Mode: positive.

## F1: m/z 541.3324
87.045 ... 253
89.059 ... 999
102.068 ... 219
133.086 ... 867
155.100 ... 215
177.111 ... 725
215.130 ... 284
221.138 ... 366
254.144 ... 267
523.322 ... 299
Mass differences fit H2O to 523.322. Fragments with one fitting formula: 133.086 C6H13O3+, 89.059 C4H9O2+. Commonly read as 133.086 (polyethylene glycol unit), 89.059 (polyethylene glycol unit), though other structures fit. Formula: undetermined. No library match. RT 234 s.

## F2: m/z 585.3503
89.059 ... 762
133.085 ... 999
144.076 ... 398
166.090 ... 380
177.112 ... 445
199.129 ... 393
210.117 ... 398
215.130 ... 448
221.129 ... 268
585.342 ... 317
Best ion formula, uncertain: C27H53O13+. A better scan would help confirm this. RT 237 s.

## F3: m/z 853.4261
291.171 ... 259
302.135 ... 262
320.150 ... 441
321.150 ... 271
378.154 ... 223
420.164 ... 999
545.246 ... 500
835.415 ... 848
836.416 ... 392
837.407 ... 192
Mass differences fit H2O to 835.415. Formula: undetermined. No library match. RT 231 s.

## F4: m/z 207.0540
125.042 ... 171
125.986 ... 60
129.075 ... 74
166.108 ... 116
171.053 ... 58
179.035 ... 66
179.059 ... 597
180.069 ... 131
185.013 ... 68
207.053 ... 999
Mass differences fit CO to 179.059. Formula: undetermined. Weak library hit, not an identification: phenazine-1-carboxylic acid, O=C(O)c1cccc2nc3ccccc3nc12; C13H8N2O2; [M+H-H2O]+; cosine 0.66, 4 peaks. RT 240 s.

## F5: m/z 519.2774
89.059 ... 173 (C4H9O2+)
133.085 ... 192 (C6H13O3+)
144.078 ... 58
166.090 ... 34
177.113 ... 150 (C8H17O4+)
188.105 ... 60
210.116 ... 40
232.133 ... 49
276.153 ... 35
519.277 ... 999 (precursor)
Best ion formula, uncertain: C25H43O11+. A better scan would help confirm this. RT 231 s.
Possible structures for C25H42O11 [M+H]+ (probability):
O=Cc1ccc(OCCOCCOCCOCCOCCOCCOCCOCCOCCO)cc1 0.17
not listed 0.83

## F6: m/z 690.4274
133.085 ... 196 (C6H13O3+)
215.127 ... 999 (C11H19O4+)
227.182 ... 69
303.182 ... 124 (C18H25NO3+•)
391.233 ... 117
655.283 ... 82
673.400 ... 163 (C31H61O15+ (loss of NH3))
674.398 ... 76
687.861 ... 85
690.426 ... 601 (precursor)
Likely formula C31H60O15 ([M+NH4]+, ion C31H64NO15+). A better scan would help confirm this. RT 241 s.
Possible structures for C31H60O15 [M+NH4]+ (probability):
O=C(O)CCCCCCCC(=O)OCCOCCOCCOCCOCCOCCOCCOCCOCCOCCOCCO (in silico) 0.16
not listed 0.84

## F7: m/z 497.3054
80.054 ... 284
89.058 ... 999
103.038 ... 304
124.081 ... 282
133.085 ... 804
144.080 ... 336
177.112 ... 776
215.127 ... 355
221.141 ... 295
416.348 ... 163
Fragments with one fitting formula: 144.080 C10H10N+, 103.038 C4H7O3+, 89.058 C4H9O2+. Commonly read as 89.058 (polyethylene glycol unit), though other structures fit. Formula: undetermined. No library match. RT 231 s.

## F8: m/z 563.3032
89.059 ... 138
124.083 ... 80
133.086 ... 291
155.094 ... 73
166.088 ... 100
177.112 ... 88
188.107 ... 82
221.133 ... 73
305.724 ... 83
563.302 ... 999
Best ion formula, uncertain: C25H48NaO12+. Another ion of the same compound would help confirm this. RT 234 s.

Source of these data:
Sample origin: Homo sapiens
Instrument: maXis impact HD
Study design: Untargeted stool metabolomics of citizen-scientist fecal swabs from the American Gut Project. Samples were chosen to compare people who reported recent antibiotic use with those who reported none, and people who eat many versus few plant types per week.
Material: stool (fecal swab)
Method: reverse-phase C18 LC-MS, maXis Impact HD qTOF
Extract: 90% ethanol-water
Data set: American Gut Phase 1 - Metabolomics
Keywords: human, stool, fecal, metabolome
Accession: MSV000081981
